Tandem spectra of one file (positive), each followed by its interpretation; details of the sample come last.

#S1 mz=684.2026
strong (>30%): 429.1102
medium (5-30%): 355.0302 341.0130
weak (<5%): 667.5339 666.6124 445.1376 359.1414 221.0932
Reads as siloxane background ion. A better scan would help confirm this. Confidence 0.93. Elutes at 4585 s.

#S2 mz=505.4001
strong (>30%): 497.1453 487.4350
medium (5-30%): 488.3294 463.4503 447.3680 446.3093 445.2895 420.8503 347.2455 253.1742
Best ion formula, uncertain: C30H53N2O4+. A better scan would help confirm this. Elutes at 4636 s.

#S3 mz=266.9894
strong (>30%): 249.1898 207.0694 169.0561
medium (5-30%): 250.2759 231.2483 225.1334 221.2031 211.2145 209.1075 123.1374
Reads as inorganic or metal-containing ion. A better scan would help confirm this. Confidence 0.78. Elutes at 4621 s.

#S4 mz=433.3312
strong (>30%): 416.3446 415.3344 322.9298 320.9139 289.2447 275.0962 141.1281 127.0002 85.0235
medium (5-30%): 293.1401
Best ion formula, uncertain: C27H45O4+. Much of the strong signal is not assigned to this ion. Elutes at 4615 s.

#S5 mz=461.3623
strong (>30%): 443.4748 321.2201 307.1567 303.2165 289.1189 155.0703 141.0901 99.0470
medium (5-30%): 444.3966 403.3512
Best ion formula, uncertain: C29H49O4+. A better scan would help confirm this. Much of the strong signal is not assigned to this ion. Elutes at 4625 s.

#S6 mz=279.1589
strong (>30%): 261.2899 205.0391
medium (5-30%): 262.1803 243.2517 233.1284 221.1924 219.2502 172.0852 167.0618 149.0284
Ion formula C16H23O4+; adduct and structure open. A better scan would help confirm this. Much of the strong signal is not assigned to this ion. Elutes at 4538 s.

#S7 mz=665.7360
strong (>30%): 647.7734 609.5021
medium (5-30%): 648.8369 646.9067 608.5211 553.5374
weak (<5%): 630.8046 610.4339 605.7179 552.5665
Reads as inorganic or metal-containing ion. Confidence 0.65. Elutes at 4607 s.

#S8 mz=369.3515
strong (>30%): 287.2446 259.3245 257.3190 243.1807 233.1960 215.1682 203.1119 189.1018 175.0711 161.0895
Ion formula C27H45+; adduct and structure open. A better scan would help confirm this. Much of the strong signal is not assigned to this ion. Elutes at 4534 s.

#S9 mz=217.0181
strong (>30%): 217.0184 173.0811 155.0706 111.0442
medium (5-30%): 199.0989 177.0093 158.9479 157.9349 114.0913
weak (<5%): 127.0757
Fragments with one fitting formula: 111.0442 C6H7O2+. No confident formula. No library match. Elutes at 4615 s.

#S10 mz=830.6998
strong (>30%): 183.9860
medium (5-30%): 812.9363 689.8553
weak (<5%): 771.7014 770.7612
Best ion formula, uncertain: C48H97NO7P+. A better scan would help confirm this. Elutes at 4578 s.

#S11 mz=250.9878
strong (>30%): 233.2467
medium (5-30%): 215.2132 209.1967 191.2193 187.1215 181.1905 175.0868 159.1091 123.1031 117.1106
Reads as inorganic or metal-containing ion. A better scan would help confirm this. Confidence 0.78. Elutes at 4603 s.

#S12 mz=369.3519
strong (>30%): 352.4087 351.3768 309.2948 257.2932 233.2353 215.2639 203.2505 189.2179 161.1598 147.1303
Ion formula C27H45+; adduct and structure open. A better scan would help confirm this. Much of the strong signal is not assigned to this ion. Elutes at 4599 s.

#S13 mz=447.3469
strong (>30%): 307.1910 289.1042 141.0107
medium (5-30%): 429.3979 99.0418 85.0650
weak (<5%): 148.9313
Best ion formula, uncertain: C28H47O4+. Much of the strong signal is not assigned to this ion. Elutes at 4584 s.

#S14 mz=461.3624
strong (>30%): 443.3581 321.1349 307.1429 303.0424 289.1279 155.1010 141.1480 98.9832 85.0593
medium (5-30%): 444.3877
Best ion formula, uncertain: C29H49O4+. Much of the strong signal is not assigned to this ion. Elutes at 4564 s.

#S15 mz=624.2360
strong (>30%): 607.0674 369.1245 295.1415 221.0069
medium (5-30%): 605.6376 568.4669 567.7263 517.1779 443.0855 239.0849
Reads as siloxane background ion. A better scan would help confirm this. Confidence 0.93. Elutes at 4626 s.

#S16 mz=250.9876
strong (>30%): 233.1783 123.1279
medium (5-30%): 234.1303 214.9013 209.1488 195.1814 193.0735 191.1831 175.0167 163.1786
Reads as inorganic or metal-containing ion. A better scan would help confirm this. Confidence 0.78. Elutes at 4547 s.

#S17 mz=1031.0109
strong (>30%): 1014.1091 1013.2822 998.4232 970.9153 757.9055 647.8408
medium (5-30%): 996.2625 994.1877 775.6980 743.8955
Best ion formula, uncertain: C67H132NO5+. A better scan would help confirm this. Elutes at 4549 s.

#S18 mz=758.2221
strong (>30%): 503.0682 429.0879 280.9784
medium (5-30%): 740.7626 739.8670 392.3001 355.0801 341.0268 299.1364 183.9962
Reads as siloxane background ion. A better scan would help confirm this. Confidence 0.93. Elutes at 4631 s.

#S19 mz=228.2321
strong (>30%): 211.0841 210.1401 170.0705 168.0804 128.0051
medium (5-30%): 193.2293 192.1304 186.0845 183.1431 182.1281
Best ion formula, uncertain: C14H30NO+. A better scan would help confirm this. Much of the strong signal is not assigned to this ion. Elutes at 4613 s.

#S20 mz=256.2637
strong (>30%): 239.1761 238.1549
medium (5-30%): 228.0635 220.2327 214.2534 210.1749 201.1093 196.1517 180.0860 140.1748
Best ion formula, uncertain: C16H34NO+. A better scan would help confirm this. Elutes at 4597 s.

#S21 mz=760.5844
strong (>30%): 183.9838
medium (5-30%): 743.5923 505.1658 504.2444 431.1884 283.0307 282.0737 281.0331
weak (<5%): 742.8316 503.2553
Best ion formula, uncertain: C42H83NO8P+. A better scan would help confirm this. Much of the strong signal is not assigned to this ion. Elutes at 4622 s.

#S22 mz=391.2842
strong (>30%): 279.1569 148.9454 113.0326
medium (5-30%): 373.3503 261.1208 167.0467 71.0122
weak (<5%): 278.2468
Best ion formula, uncertain: C24H39O4+. Much of the strong signal is not assigned to this ion. Elutes at 4619 s.

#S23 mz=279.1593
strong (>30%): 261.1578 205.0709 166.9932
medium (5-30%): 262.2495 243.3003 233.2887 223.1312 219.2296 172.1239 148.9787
Ion formula C16H23O4+; adduct and structure open. A better scan would help confirm this. Much of the strong signal is not assigned to this ion. Elutes at 4598 s.

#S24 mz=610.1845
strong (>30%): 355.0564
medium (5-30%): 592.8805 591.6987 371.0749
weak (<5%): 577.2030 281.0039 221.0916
Reads as siloxane background ion. A better scan would help confirm this. Confidence 0.93. Elutes at 4593 s.

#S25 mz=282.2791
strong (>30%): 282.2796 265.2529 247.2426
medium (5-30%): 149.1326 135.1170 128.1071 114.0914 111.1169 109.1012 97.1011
A weak lead: FA 18:1 amide, C18H35NO, [M+H]+. Confidence 0.61. Elutes at 4585 s.
Annotated peaks: 97.1011 C7H13+; 109.1012 C8H13+; 111.1169 C8H15+; 114.0914 C6H12NO+; 128.1071 C7H14NO+; 135.1170 C10H15+; 149.1326 C11H17+; 247.2426 C18H31+; 265.2529 C18H33O+; 282.2796 C18H36NO+ (precursor)

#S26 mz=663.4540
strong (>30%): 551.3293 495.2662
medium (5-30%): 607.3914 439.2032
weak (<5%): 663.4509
Tentatively Tris(2,4-di-tert-butylphenyl)phosphate, CC(C)(C)c1ccc(OP(=O)(Oc2ccc(C(C)(C)C)cc2C(C)(C)C)Oc2ccc(C(C)(C)C)cc2C(C)(C)C)c(C(C)(C)C)c1 (C42H63O4P, [M+H]+). Class: Organic phosphoric acids and derivatives. Confidence 0.54. Elutes at 4586 s.
Annotated peaks: 439.2032 C26H32O4P+; 495.2662 C30H40O4P+; 551.3293 C34H48O4P+; 607.3914 C38H56O4P+; 663.4509 C42H64O4P+ (precursor)
Chance of each structure for C42H63O4P [M+H]+: Tris(2,4-di-tert-butylphenyl)phosphate, CC(C)(C)c1ccc(OP(=O)(Oc2ccc(C(C)(C)C)cc2C(C)(C)C)Oc2ccc(C(C)(C)C)cc2C(C)(C)C)c(C(C)(C)C)c1 0.54; tris(3,5-ditert-butylphenyl) phosphate, CC(C)(C)c1cc(OP(=O)(Oc2cc(C(C)(C)C)cc(C(C)(C)C)c2)Oc2cc(C(C)(C)C)cc(C(C)(C)C)c2)cc(C(C)(C)C)c1 0.04; other 0.42

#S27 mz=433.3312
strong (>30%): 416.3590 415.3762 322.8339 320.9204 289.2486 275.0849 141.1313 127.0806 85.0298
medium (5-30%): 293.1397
Best ion formula, uncertain: C27H45O4+. Much of the strong signal is not assigned to this ion. Elutes at 4550 s.

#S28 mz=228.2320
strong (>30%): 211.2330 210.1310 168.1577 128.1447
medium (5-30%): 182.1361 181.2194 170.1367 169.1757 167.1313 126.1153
Best ion formula, uncertain: C14H30NO+. Much of the strong signal is not assigned to this ion. Elutes at 4553 s.

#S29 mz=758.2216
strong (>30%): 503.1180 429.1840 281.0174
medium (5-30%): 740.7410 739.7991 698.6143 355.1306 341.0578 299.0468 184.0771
Reads as siloxane background ion. A better scan would help confirm this. Confidence 0.93. Elutes at 4571 s.

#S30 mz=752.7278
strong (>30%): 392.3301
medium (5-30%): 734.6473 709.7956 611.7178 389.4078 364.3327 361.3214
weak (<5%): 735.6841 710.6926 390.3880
Best ion formula, uncertain: C51H94NO2+. Confidence 0.64. Elutes at 4541 s.
Annotated peaks: 392.3301 C28H42N+

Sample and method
Organism: Homo sapiens
Instrument: LTQ Orbitrap Velos
Sample: time: 18 hours; treatment: MERS-CoV delta16 mutant infection; material: Calu-3 2B4 cells; method: lipidomics, positive mode
Data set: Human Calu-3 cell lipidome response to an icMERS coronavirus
